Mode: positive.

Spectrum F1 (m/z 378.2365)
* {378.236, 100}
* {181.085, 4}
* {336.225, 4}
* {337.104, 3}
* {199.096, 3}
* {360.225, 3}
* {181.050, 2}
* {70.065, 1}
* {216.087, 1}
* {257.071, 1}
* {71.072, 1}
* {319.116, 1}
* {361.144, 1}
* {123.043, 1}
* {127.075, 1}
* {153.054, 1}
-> C18H33N3NaO4+; most likely C18H33N3O4 as [M+Na]+. No structure assigned. This scan alone may not settle the call. It comes off at 1.4 min.
Peak assignments: 378.236 = C18H33N3NaO4+ (precursor); 360.225 = C18H31N3NaO3+ (loss of H2O); 336.225 = C16H31N3NaO3+ (loss of C2H2O); 199.096 = C10H15O4+; 181.085 = C10H13O3+; 181.050 = C9H9O4+; 153.054 = C8H9O3+; 127.075 = C7H11O2+; 123.043 = C7H7O2+; 70.065 = C4H8N+
Ranked candidates for C18H33N3O4 [M+Na]+: CC(=O)N1CCC(NC2COC(CNC(=O)CC(C)(C)C)C2O)CC1 4%; CCC(=O)NC1CCC(CC(=O)NCCN2CCCCC2)OC1CO 4%; CCC(CC)C(=O)NC1COC(CN2CCCN(C(C)=O)CC2)C1O 3%; none of these 89%

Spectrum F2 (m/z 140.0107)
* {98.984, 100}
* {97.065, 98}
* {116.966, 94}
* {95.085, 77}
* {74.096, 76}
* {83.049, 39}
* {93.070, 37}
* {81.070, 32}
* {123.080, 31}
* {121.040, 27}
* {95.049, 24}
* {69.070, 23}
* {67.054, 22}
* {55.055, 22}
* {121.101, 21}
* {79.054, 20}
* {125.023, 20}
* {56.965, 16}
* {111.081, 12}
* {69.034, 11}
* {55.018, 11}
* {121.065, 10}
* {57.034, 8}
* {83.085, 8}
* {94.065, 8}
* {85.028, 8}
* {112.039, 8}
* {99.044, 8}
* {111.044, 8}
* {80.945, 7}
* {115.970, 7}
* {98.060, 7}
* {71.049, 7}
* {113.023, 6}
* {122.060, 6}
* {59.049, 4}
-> By mass alone: 57.034 C3H5O+. It comes off at 3.5 min.

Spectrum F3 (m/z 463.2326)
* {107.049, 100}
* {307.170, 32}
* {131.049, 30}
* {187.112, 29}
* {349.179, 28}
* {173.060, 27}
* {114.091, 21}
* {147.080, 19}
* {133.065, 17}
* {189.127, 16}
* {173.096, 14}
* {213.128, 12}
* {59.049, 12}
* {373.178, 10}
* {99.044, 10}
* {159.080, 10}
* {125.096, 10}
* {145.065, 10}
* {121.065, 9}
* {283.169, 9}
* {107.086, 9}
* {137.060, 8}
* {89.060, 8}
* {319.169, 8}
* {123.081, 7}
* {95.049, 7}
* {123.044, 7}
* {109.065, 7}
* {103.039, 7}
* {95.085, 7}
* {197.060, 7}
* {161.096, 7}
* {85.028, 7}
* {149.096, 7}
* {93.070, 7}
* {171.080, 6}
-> [M+H]+ of C25H34O8; a weak lead is OCC1OC(OC(CCCCc2ccc(O)cc2)CCc2ccc(O)cc2)C(O)C(O)C1O or something close to it. It comes off at 4.1 min.
Peak assignments: 373.178 = C25H25O3+ (loss of H10O5); 349.179 = C23H25O3+; 319.169 = C22H23O2+; 283.169 = C19H23O2+; 213.128 = C15H17O+; 197.060 = C13H9O2+; 189.127 = C13H17O+; 187.112 = C13H15O+; 173.096 = C12H13O+; 173.060 = C11H9O2+; 171.080 = C12H11O+; 161.096 = C11H13O+; 159.080 = C11H11O+; 149.096 = C10H13O+; 147.080 = C10H11O+; 145.065 = C10H9O+; 137.060 = C8H9O2+; 133.065 = C9H9O+; 131.049 = C9H7O+; 125.096 = C8H13O+; 123.081 = C8H11O+; 123.044 = C7H7O2+; 121.065 = C8H9O+; 109.065 = C7H9O+; 107.086 = C8H11+; 107.049 = C7H7O+; 103.039 = C4H7O3+; 99.044 = C5H7O2+; 95.085 = C7H11+; 95.049 = C6H7O+; 93.070 = C7H9+; 89.060 = C4H9O2+; 85.028 = C4H5O2+; 59.049 = C3H7O+

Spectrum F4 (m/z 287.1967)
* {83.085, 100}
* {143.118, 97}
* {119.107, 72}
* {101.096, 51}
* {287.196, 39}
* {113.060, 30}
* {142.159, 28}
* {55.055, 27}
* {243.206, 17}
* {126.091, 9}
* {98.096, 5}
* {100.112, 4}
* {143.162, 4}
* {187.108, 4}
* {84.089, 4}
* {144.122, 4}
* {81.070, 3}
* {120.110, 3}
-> Best ion formula, uncertain: C14H27N2O4+. It comes off at 4.4 min.
Peak assignments: 287.196 = C14H27N2O4+ (precursor); 243.206 = C13H27N2O2+ (loss of CO2); 187.108 = C8H15N2O3+; 143.118 = C7H15N2O+; 142.159 = C9H20N+; 126.091 = C7H12NO+; 119.107 = C6H15O2+; 113.060 = C6H9O2+; 101.096 = C6H13O+; 100.112 = C6H14N+; 98.096 = C6H12N+; 83.085 = C6H11+; 55.055 = C4H7+

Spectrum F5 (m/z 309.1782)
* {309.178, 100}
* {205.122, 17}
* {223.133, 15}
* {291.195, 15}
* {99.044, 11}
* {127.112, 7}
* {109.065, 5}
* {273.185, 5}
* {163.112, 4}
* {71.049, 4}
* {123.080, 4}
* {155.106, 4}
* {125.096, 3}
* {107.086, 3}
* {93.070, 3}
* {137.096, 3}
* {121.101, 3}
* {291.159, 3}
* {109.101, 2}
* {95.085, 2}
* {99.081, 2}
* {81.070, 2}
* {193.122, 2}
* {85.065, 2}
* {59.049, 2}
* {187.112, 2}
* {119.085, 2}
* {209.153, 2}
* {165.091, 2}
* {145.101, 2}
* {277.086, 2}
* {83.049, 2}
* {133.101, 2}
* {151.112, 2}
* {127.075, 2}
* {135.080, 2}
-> Best ion formula, uncertain: C14H26N2NaO4+. Another ion of the same compound would help confirm this. It comes off at 4.5 min.
Peak assignments: 309.178 = C14H26N2NaO4+ (precursor); 223.133 = C13H19O3+ (loss of CH7N2NaO); 209.153 = C13H21O2+; 205.122 = C13H17O2+; 193.122 = C12H17O2+; 187.112 = C13H15O+; 165.091 = C10H13O2+; 163.112 = C11H15O+; 155.106 = C9H15O2+; 151.112 = C10H15O+; 145.101 = C11H13+; 137.096 = C9H13O+; 135.080 = C9H11O+; 133.101 = C10H13+; 127.112 = C8H15O+; 127.075 = C7H11O2+; 125.096 = C8H13O+; 123.080 = C8H11O+; 121.101 = C9H13+; 119.085 = C9H11+; 109.101 = C8H13+; 109.065 = C7H9O+; 107.086 = C8H11+; 99.081 = C6H11O+; 99.044 = C5H7O2+; 95.085 = C7H11+; 93.070 = C7H9+; 85.065 = C5H9O+; 83.049 = C5H7O+; 81.070 = C6H9+; 71.049 = C4H7O+; 59.049 = C3H7O+

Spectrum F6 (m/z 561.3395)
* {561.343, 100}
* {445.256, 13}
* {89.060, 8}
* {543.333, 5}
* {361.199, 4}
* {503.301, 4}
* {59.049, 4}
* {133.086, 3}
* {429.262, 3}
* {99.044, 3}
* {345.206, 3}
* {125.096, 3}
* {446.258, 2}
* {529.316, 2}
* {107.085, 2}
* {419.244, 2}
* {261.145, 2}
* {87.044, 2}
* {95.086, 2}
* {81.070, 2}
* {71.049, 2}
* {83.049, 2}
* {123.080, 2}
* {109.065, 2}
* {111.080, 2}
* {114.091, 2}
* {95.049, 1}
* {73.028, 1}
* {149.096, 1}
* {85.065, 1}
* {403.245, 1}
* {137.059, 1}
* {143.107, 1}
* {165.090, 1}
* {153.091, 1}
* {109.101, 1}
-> By mass alone: 149.096 C10H13O+, 143.107 C8H15O2+, 133.086 C6H13O3+, 125.096 C8H13O+, 123.080 C8H11O+, 114.091 C6H12NO+, 111.080 C7H11O+, 109.101 C8H13+, 109.065 C7H9O+, 107.085 C8H11+, 99.044 C5H7O2+, 95.086 C7H11+, 95.049 C6H7O+, 89.060 C4H9O2+, 87.044 C4H7O2+, 85.065 C5H9O+, 83.049 C5H7O+, 81.070 C6H9+, 73.028 C3H5O2+, 71.049 C4H7O+, 59.049 C3H7O+. Often a marker: 133.086 (polyethylene glycol unit), 89.060 (polyethylene glycol unit); isomers are possible. It comes off at 4.7 min.

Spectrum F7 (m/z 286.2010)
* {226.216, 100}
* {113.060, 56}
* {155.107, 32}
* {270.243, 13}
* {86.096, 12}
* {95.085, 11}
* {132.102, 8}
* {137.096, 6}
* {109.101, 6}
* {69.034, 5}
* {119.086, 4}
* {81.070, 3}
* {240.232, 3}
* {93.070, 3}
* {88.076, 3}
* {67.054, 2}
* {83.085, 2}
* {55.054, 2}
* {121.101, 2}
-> Ion formula C15H28NO4+; adduct and structure open. Class: Carboxylic acids and derivatives. This scan alone may not settle the call. It comes off at 5.0 min.
Peak assignments: 155.107 = C9H15O2+; 137.096 = C9H13O+; 132.102 = C6H14NO2+; 119.086 = C9H11+; 113.060 = C6H9O2+; 109.101 = C8H13+; 95.085 = C7H11+; 86.096 = C5H12N+; 69.034 = C4H5O+

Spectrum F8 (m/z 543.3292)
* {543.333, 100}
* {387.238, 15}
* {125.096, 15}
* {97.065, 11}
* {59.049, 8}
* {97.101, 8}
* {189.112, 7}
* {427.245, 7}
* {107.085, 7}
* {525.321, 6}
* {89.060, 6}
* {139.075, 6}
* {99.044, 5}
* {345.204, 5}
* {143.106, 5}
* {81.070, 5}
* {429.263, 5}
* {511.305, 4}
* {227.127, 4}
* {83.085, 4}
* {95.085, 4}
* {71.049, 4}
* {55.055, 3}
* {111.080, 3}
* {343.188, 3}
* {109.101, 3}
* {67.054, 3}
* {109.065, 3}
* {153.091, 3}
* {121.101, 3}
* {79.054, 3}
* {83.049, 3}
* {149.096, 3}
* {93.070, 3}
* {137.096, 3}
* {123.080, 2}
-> Formula candidates: C32H47O7+ (90% of fragment height); C30H48NaO7+ (91% of fragment height). If C32H47O7+: fragment formulas: 525.321 C32H45O6+, 511.305 C31H43O6+, 429.263 C26H37O5+, 387.238 C20H35O7+, 227.127 C12H19O4+, 189.112 C9H17O4+, 153.091 C9H13O2+, 149.096 C10H13O+, 143.106 C8H15O2+, 139.075 C8H11O2+, 137.096 C9H13O+, 125.096 C8H13O+, 123.080 C8H11O+, 121.101 C9H13+, 111.080 C7H11O+, 109.101 C8H13+, 109.065 C7H9O+, 107.085 C8H11+, 99.044 C5H7O2+, 97.101 C7H13+, 97.065 C6H9O+, 95.085 C7H11+, 93.070 C7H9+, 83.085 C6H11+, 83.049 C5H7O+, 81.070 C6H9+, 79.054 C6H7+, 71.049 C4H7O+, 67.054 C5H7+, 59.049 C3H7O+, 55.055 C4H7+. It comes off at 5.0 min.

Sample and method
Source given for the study: built environment
Acquired on: Q Exactive
Preparation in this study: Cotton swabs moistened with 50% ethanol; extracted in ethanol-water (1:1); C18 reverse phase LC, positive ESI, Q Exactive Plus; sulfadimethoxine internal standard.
Sample: surface location: couch_Rarmrest; setting: office building; extract: 50% ethanol; method: C18 positive ESI Q Exactive Plus; material: cloth surface swab
Dataset: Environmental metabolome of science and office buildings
